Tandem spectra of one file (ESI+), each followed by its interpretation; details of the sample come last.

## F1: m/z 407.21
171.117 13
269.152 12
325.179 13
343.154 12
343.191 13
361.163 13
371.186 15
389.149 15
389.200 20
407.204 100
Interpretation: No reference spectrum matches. No formula scored well. Fragments with one fitting formula: 171.117 C13H15+. RT = 407 s

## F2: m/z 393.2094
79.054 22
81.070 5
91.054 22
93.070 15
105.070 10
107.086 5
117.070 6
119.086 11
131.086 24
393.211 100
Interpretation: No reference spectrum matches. No formula scored well. Fragments with one fitting formula: 131.086 C10H11+, 119.086 C9H11+, 117.070 C9H9+, 107.086 C8H11+, 105.070 C8H9+, 93.070 C7H9+, 91.054 C7H7+, 81.070 C6H9+, 79.054 C6H7+. Often a marker: 91.054 (benzyl or tropylium); isomers are possible. RT = 408 s

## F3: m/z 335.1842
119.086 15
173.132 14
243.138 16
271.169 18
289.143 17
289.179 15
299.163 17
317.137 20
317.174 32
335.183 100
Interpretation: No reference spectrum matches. No formula scored well. Fragments with one fitting formula: 173.132 C13H17+, 119.086 C9H11+. RT = 410 s

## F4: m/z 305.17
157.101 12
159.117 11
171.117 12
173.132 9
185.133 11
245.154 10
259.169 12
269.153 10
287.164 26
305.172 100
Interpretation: Likely calcium adduct ion: CaC13H31NO2S+. RT = 411 s

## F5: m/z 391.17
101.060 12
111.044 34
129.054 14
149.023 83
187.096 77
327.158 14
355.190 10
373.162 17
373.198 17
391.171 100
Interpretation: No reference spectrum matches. No formula scored well. Fragments with one fitting formula: 129.054 C6H9O3+, 111.044 C6H7O2+, 101.060 C5H9O2+. RT = 411 s

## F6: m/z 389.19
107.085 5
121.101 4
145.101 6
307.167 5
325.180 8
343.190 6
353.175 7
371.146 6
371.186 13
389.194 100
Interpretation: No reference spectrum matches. No formula scored well. Fragments with one fitting formula: 145.101 C11H13+, 121.101 C9H13+, 107.085 C8H11+. RT = 412 s

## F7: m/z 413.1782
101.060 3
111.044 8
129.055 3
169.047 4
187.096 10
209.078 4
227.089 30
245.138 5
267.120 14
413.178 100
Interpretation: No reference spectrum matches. No formula scored well. Fragments with one fitting formula: 129.055 C6H9O3+, 111.044 C6H7O2+, 101.060 C5H9O2+. RT = 412 s

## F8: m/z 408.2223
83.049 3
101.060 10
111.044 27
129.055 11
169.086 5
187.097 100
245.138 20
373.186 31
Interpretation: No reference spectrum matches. No formula scored well. Fragments with one fitting formula: 129.055 C6H9O3+, 111.044 C6H7O2+, 101.060 C5H9O2+. RT = 413 s

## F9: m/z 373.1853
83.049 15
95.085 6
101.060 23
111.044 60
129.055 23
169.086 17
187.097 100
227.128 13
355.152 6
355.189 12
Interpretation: Possibly a dimer of the ion at 187.097. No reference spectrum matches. No formula scored well. Fragments with one fitting formula: 129.055 C6H9O3+, 111.044 C6H7O2+, 101.060 C5H9O2+, 95.085 C7H11+, 83.049 C5H7O+. RT = 414 s

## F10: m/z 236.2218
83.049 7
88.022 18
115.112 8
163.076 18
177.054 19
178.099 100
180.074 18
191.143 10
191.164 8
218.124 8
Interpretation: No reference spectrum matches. No formula scored well. RT = 415 s

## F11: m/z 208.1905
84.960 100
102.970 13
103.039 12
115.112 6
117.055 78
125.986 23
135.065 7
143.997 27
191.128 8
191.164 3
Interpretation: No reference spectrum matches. No formula scored well. RT = 415 s

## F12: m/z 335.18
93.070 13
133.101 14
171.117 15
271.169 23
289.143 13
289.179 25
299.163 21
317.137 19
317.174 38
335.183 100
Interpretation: Likely calcium adduct ion: CaC14H33NO3S+. RT = 417 s

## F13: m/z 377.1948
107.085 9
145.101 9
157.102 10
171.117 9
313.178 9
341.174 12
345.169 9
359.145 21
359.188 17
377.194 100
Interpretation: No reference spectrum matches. No formula scored well. Fragments with one fitting formula: 171.117 C13H15+, 157.102 C12H13+, 145.101 C11H13+, 107.085 C8H11+. RT = 419 s

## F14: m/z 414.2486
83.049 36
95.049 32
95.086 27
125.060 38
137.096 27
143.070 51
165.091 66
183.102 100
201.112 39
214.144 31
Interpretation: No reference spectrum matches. No formula scored well. Fragments with one fitting formula: 143.070 C7H11O3+, 137.096 C9H13O+, 125.060 C7H9O2+, 95.086 C7H11+, 95.049 C6H7O+, 83.049 C5H7O+. RT = 420 s

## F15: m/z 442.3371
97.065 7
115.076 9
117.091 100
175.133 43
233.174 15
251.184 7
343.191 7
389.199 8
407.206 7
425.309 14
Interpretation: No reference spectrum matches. No formula scored well. Fragments with one fitting formula: 117.091 C6H13O2+, 115.076 C6H11O2+, 97.065 C6H9O+. RT = 422 s

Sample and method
Source given for the study: environmental samples
Mass spectrometer: Q Exactive
Extract: PPL solid phase extraction
Setting: coral reef
Material: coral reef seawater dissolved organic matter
Title: Coral Reef DOM - HRAMP
Accession: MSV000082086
